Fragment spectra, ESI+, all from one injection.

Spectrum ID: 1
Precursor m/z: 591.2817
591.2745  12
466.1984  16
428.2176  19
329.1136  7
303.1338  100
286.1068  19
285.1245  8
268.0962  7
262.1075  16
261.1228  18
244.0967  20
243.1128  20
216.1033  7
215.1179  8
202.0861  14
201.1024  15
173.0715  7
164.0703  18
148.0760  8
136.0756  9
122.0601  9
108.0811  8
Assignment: Best ion formula, uncertain: C32H39N4O7+. (p = 0.63). Energy setting: 27.5.
Peak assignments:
m/z 108.0811 C7H10N+
m/z 122.0601 C7H8NO+
m/z 136.0756 C8H10NO+
m/z 148.0760 C9H10NO+
m/z 164.0703 C9H10NO2+
m/z 173.0715 C10H9N2O+
m/z 201.1024 C12H13N2O+
m/z 202.0861 C12H12NO2+
m/z 215.1179 C13H15N2O+
m/z 243.1128 C14H15N2O2+
m/z 244.0967 C14H14NO3+
m/z 261.1228 C14H17N2O3+
m/z 262.1075 C14H16NO4+
m/z 268.0962 C16H14NO3+
m/z 285.1245 C16H17N2O3+
m/z 303.1338 C16H19N2O4+
m/z 329.1136 C17H17N2O5+
m/z 428.2176 C23H30N3O5+
m/z 466.1984 C25H28N3O6+

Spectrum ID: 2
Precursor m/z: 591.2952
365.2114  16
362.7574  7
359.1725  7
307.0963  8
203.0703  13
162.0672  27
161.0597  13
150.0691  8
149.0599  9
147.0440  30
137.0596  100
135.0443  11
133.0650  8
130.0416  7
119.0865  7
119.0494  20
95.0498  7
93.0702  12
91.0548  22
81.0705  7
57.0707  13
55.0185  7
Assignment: Best ion formula, uncertain: C35H43O8+. (p = 0.51). Energy setting: 27.5.
Peak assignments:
m/z 55.0185 C3H3O+
m/z 57.0707 C4H9+
m/z 81.0705 C6H9+
m/z 91.0548 C7H7+
m/z 93.0702 C7H9+
m/z 95.0498 C6H7O+
m/z 119.0494 C8H7O+
m/z 119.0865 C9H11+
m/z 133.0650 C9H9O+
m/z 135.0443 C8H7O2+
m/z 137.0596 C8H9O2+
m/z 147.0440 C9H7O2+
m/z 149.0599 C9H9O2+
m/z 161.0597 C10H9O2+
m/z 162.0672 C10H10O2+•
m/z 203.0703 C12H11O3+
m/z 307.0963 C19H15O4+
m/z 365.2114 C24H29O3+

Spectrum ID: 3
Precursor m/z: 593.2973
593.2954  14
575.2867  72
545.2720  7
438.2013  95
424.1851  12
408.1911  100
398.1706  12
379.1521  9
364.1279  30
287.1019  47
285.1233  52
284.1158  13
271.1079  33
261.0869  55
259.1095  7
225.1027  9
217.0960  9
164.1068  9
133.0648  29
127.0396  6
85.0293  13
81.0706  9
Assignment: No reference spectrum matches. No formula scored well. Losses from the precursor: H2O to 575.2867. Low-mass fragments fit 164.1068 C10H14NO+, 127.0396 C6H7O3+. Energy setting: 27.5.

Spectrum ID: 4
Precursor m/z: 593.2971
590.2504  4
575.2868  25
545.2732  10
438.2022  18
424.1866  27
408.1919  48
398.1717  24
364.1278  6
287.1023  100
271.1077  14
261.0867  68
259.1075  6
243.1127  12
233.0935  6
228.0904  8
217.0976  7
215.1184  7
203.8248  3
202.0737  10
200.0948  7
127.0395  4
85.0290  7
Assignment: Best ion formula, uncertain: C32H41N4O7+. (p = 0.50). Energy setting: 27.5.
Peak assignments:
m/z 85.0290 C4H5O2+
m/z 127.0395 C6H7O3+
m/z 215.1184 C13H15N2O+
m/z 217.0976 C12H13N2O2+
m/z 243.1127 C14H15N2O2+
m/z 259.1075 C14H15N2O3+
m/z 261.0867 C13H13N2O4+
m/z 271.1077 C15H15N2O3+
m/z 287.1023 C15H15N2O4+
m/z 398.1717 C21H24N3O5+
m/z 408.1919 C23H26N3O4+
m/z 424.1866 C23H26N3O5+
m/z 438.2022 C24H28N3O5+
m/z 575.2868 C32H39N4O6+

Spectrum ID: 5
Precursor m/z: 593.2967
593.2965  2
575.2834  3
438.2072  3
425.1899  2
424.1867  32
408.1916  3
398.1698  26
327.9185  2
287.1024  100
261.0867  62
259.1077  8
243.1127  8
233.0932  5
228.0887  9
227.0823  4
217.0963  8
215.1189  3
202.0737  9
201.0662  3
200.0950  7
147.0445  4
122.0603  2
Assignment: Best ion formula, uncertain: C32H41N4O7+. (p = 0.50). Energy setting: 27.5.
Peak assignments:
m/z 147.0445 C9H7O2+
m/z 227.0823 C13H11N2O2+
m/z 233.0932 C12H13N2O3+
m/z 243.1127 C14H15N2O2+
m/z 259.1077 C14H15N2O3+
m/z 261.0867 C13H13N2O4+
m/z 287.1024 C15H15N2O4+
m/z 424.1867 C23H26N3O5+
m/z 593.2965 precursor

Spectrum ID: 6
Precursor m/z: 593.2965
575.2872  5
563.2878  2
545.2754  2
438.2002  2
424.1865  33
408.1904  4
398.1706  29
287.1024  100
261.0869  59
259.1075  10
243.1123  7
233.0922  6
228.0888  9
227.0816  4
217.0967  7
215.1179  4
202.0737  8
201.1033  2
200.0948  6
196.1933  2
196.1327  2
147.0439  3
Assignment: Best ion formula, uncertain: C32H41N4O7+. (p = 0.50). Energy setting: 27.5.
Peak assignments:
m/z 217.0967 C12H13N2O2+
m/z 227.0816 C13H11N2O2+
m/z 233.0922 C12H13N2O3+
m/z 243.1123 C14H15N2O2+
m/z 259.1075 C14H15N2O3+
m/z 261.0869 C13H13N2O4+
m/z 287.1024 C15H15N2O4+
m/z 398.1706 C21H24N3O5+
m/z 424.1865 C23H26N3O5+
m/z 575.2872 C32H39N4O6+

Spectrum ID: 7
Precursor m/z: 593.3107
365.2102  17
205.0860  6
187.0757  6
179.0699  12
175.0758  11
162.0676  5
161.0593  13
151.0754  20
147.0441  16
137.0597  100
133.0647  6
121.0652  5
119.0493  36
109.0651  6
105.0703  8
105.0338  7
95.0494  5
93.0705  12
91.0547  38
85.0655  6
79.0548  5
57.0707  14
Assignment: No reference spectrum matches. Ranked ion formulas (unconfirmed): C35H45O8+ (score 0.72, explains 81%). Assuming C35H45O8+: assigned ions: 205.0860 C12H13O3+, 187.0757 C12H11O2+, 179.0699 C10H11O3+, 175.0758 C11H11O2+, 161.0593 C10H9O2+, 151.0754 C9H11O2+, 147.0441 C9H7O2+, 137.0597 C8H9O2+, 133.0647 C9H9O+, 121.0652 C8H9O+, 119.0493 C8H7O+, 109.0651 C7H9O+, 105.0703 C8H9+, 105.0338 C7H5O+, 95.0494 C6H7O+, 93.0705 C7H9+, 91.0547 C7H7+, 85.0655 C5H9O+, 79.0548 C6H7+, 57.0707 C4H9+. Energy setting: 27.5.

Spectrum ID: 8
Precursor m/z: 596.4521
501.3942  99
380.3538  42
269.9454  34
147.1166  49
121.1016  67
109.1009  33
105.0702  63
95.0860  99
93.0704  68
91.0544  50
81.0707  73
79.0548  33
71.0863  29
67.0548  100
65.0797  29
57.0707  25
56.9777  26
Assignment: Best ion formula, uncertain: C34H62NO7+. (p = 0.79). Energy setting: 27.5.
Peak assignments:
m/z 57.0707 C4H9+
m/z 67.0548 C5H7+
m/z 71.0863 C5H11+
m/z 79.0548 C6H7+
m/z 81.0707 C6H9+
m/z 91.0544 C7H7+
m/z 93.0704 C7H9+
m/z 95.0860 C7H11+
m/z 105.0702 C8H9+
m/z 109.1009 C8H13+
m/z 121.1016 C9H13+
m/z 147.1166 C11H15+
m/z 380.3538 C24H46NO2+
m/z 501.3942 C32H53O4+

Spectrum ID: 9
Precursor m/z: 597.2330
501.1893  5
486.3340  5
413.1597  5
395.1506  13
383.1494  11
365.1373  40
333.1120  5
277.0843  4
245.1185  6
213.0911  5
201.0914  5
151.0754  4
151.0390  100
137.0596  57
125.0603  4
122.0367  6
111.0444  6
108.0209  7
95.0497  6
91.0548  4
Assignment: Best ion formula, uncertain: C32H37O11+. (p = 0.60). Energy setting: 27.5.
Peak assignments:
m/z 91.0548 C7H7+
m/z 95.0497 C6H7O+
m/z 111.0444 C6H7O2+
m/z 137.0596 C8H9O2+
m/z 151.0390 C8H7O3+
m/z 151.0754 C9H11O2+
m/z 201.0914 C13H13O2+
m/z 213.0911 C14H13O2+
m/z 333.1120 C21H17O4+
m/z 383.1494 C22H23O6+
m/z 395.1506 C23H23O6+
m/z 413.1597 C23H25O7+

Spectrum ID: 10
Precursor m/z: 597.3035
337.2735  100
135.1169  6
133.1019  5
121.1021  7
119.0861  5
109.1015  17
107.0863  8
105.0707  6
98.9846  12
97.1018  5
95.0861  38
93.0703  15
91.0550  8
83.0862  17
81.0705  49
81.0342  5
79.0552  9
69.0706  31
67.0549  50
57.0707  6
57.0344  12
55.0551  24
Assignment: Tentatively the lipid LPI 18:2 (C27H49O12P, [M+H]+). (p = 0.65). Energy setting: 27.5.
Peak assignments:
m/z 55.0551 C4H7+
m/z 57.0344 C3H5O+
m/z 57.0707 C4H9+
m/z 67.0549 C5H7+
m/z 69.0706 C5H9+
m/z 79.0552 C6H7+
m/z 81.0342 C5H5O+
m/z 81.0705 C6H9+
m/z 83.0862 C6H11+
m/z 91.0550 C7H7+
m/z 93.0703 C7H9+
m/z 95.0861 C7H11+
m/z 97.1018 C7H13+
m/z 98.9846 H4O4P+
m/z 105.0707 C8H9+
m/z 107.0863 C8H11+
m/z 109.1015 C8H13+
m/z 119.0861 C9H11+
m/z 121.1021 C9H13+
m/z 133.1019 C10H13+
m/z 135.1169 C10H15+
m/z 337.2735 C21H37O3+

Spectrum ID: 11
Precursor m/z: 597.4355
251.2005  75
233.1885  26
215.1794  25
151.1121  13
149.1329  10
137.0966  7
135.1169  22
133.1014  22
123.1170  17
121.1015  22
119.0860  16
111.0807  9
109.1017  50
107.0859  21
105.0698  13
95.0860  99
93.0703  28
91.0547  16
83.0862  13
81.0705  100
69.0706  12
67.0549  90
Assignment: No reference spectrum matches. No formula scored well. Low-mass fragments fit 151.1121 C10H15O+, 149.1329 C11H17+, 137.0966 C9H13O+, 135.1169 C10H15+, 133.1014 C10H13+, 123.1170 C9H15+, 121.1015 C9H13+, 119.0860 C9H11+, 111.0807 C7H11O+, 109.1017 C8H13+, 107.0859 C8H11+, 105.0698 C8H9+, 95.0860 C7H11+, 93.0703 C7H9+, 91.0547 C7H7+, 81.0705 C6H9+. Energy setting: 27.5.

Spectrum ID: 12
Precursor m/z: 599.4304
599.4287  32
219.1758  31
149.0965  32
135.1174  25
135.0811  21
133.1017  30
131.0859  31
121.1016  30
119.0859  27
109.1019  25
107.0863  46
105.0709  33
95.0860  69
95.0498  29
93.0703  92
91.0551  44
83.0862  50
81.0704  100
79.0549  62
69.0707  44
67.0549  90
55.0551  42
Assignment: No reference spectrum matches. No formula scored well. Low-mass fragments fit 149.0965 C10H13O+, 135.1174 C10H15+, 135.0811 C9H11O+, 133.1017 C10H13+, 131.0859 C10H11+, 121.1016 C9H13+, 119.0859 C9H11+, 95.0860 C7H11+, 95.0498 C6H7O+, 93.0703 C7H9+, 81.0704 C6H9+. Energy setting: 27.5.

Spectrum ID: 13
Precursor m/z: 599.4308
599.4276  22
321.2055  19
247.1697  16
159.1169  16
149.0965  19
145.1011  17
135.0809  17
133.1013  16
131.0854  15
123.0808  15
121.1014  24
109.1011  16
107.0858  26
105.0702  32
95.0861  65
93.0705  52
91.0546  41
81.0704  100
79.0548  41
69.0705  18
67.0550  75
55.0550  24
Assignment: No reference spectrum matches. No formula scored well. Low-mass fragments fit 159.1169 C12H15+, 149.0965 C10H13O+, 145.1011 C11H13+, 135.0809 C9H11O+, 133.1013 C10H13+, 131.0854 C10H11+, 123.0808 C8H11O+, 121.1014 C9H13+, 109.1011 C8H13+, 107.0858 C8H11+, 105.0702 C8H9+, 95.0861 C7H11+, 93.0705 C7H9+, 91.0546 C7H7+, 81.0704 C6H9+, 79.0548 C6H7+. Energy setting: 27.5.

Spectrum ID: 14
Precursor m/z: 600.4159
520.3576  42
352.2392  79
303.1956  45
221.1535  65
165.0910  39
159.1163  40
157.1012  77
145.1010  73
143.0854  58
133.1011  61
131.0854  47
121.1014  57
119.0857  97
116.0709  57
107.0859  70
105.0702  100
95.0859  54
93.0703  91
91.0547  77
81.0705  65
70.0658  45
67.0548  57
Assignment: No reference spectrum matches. No formula scored well. Low-mass fragments fit 157.1012 C12H13+, 145.1010 C11H13+, 143.0854 C11H11+, 133.1011 C10H13+, 131.0854 C10H11+, 121.1014 C9H13+, 119.0857 C9H11+, 116.0709 C5H10NO2+, 107.0859 C8H11+, 105.0702 C8H9+, 95.0859 C7H11+, 93.0703 C7H9+, 91.0547 C7H7+, 81.0705 C6H9+, 67.0548 C5H7+. Energy setting: 27.5.

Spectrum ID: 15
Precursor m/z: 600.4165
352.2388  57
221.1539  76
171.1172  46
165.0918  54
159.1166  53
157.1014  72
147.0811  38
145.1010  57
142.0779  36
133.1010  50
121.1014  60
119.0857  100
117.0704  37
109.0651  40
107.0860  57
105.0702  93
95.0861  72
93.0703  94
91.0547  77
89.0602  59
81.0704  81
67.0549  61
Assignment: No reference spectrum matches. No formula scored well. Low-mass fragments fit 171.1172 C13H15+, 159.1166 C12H15+, 157.1014 C12H13+, 145.1010 C11H13+, 133.1010 C10H13+, 121.1014 C9H13+, 119.0857 C9H11+, 117.0704 C9H9+, 109.0651 C7H9O+, 107.0860 C8H11+, 105.0702 C8H9+, 95.0861 C7H11+, 93.0703 C7H9+, 91.0547 C7H7+, 89.0602 C4H9O2+, 81.0704 C6H9+. Energy setting: 27.5.

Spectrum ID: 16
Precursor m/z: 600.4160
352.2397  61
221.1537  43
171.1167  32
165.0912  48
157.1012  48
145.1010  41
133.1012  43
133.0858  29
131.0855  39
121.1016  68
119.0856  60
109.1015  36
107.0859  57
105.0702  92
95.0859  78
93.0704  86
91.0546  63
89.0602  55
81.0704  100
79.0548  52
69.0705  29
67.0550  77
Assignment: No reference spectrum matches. No formula scored well. Low-mass fragments fit 171.1167 C13H15+, 165.0912 C10H13O2+, 157.1012 C12H13+, 145.1010 C11H13+, 133.1012 C10H13+, 133.0858 C6H13O3+, 131.0855 C10H11+, 121.1016 C9H13+, 119.0856 C9H11+, 109.1015 C8H13+, 107.0859 C8H11+, 105.0702 C8H9+, 95.0859 C7H11+, 93.0704 C7H9+, 91.0546 C7H7+, 89.0602 C4H9O2+, 81.0704 C6H9+, 79.0548 C6H7+. Energy setting: 27.5.

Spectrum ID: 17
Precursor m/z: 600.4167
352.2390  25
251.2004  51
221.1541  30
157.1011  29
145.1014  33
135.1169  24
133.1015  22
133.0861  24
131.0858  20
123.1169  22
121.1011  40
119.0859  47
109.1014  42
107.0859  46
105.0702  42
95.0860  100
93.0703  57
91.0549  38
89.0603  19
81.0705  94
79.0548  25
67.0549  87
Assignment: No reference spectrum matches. No formula scored well. Low-mass fragments fit 157.1011 C12H13+, 145.1014 C11H13+, 135.1169 C10H15+, 133.1015 C10H13+, 133.0861 C6H13O3+, 131.0858 C10H11+, 123.1169 C9H15+, 121.1011 C9H13+, 119.0859 C9H11+, 109.1014 C8H13+, 107.0859 C8H11+, 105.0702 C8H9+, 95.0860 C7H11+, 93.0703 C7H9+, 89.0603 C4H9O2+, 81.0705 C6H9+, 79.0548 C6H7+. Energy setting: 27.5.

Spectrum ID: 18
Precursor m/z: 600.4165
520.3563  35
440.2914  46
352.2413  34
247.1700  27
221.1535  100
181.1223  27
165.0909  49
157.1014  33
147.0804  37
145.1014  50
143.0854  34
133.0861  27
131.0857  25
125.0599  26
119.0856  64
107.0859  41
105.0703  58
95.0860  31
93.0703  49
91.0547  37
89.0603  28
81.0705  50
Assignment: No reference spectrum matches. No formula scored well. Low-mass fragments fit 157.1014 C12H13+, 145.1014 C11H13+, 143.0854 C11H11+, 133.0861 C6H13O3+, 131.0857 C10H11+, 125.0599 C7H9O2+, 119.0856 C9H11+, 107.0859 C8H11+, 105.0703 C8H9+, 95.0860 C7H11+, 93.0703 C7H9+, 91.0547 C7H7+, 89.0603 C4H9O2+. Energy setting: 27.5.

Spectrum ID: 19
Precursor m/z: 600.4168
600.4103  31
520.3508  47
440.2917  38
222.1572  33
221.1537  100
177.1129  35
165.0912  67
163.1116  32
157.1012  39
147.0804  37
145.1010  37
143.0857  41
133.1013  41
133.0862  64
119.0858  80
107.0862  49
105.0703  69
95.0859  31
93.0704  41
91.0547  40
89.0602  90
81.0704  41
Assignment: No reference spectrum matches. No formula scored well. Low-mass fragments fit 163.1116 C11H15O+, 157.1012 C12H13+, 145.1010 C11H13+, 143.0857 C11H11+, 133.1013 C10H13+, 133.0862 C6H13O3+, 119.0858 C9H11+, 107.0862 C8H11+, 105.0703 C8H9+, 95.0859 C7H11+, 93.0704 C7H9+, 91.0547 C7H7+, 89.0602 C4H9O2+, 81.0704 C6H9+. Energy setting: 27.5.

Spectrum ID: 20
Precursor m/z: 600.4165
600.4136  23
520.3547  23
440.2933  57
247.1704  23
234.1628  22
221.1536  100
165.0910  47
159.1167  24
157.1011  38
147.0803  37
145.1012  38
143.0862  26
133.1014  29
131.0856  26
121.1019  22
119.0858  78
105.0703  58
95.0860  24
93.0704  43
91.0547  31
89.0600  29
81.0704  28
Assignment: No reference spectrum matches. No formula scored well. Low-mass fragments fit 159.1167 C12H15+, 157.1011 C12H13+, 145.1012 C11H13+, 143.0862 C11H11+, 133.1014 C10H13+, 131.0856 C10H11+, 119.0858 C9H11+, 105.0703 C8H9+, 95.0860 C7H11+, 93.0704 C7H9+, 91.0547 C7H7+, 89.0600 C4H9O2+, 81.0704 C6H9+. Energy setting: 27.5.

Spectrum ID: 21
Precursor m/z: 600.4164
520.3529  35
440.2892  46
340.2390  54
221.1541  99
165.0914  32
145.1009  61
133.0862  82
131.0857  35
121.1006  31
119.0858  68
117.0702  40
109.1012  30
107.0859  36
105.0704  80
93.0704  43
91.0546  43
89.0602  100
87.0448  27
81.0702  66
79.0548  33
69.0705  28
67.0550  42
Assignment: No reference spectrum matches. No formula scored well. Low-mass fragments fit 165.0914 C10H13O2+, 145.1009 C11H13+, 133.0862 C6H13O3+, 131.0857 C10H11+, 119.0858 C9H11+, 117.0702 C9H9+, 109.1012 C8H13+, 107.0859 C8H11+, 105.0704 C8H9+, 93.0704 C7H9+, 91.0546 C7H7+, 89.0602 C4H9O2+, 81.0702 C6H9+, 79.0548 C6H7+. Energy setting: 27.5.

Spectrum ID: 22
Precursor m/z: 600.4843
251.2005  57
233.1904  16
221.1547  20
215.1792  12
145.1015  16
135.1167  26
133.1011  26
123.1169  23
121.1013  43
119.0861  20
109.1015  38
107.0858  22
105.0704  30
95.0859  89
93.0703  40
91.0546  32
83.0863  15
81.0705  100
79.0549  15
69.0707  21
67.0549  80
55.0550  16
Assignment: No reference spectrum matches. No formula scored well. Low-mass fragments fit 145.1015 C11H13+, 135.1167 C10H15+, 133.1011 C10H13+, 123.1169 C9H15+, 121.1013 C9H13+, 119.0861 C9H11+, 109.1015 C8H13+, 107.0858 C8H11+, 105.0704 C8H9+, 95.0859 C7H11+, 93.0703 C7H9+, 91.0546 C7H7+, 81.0705 C6H9+. Energy setting: 27.5.

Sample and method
Study organism: Ginkgo biloba
Acquired on: Q Exactive
Data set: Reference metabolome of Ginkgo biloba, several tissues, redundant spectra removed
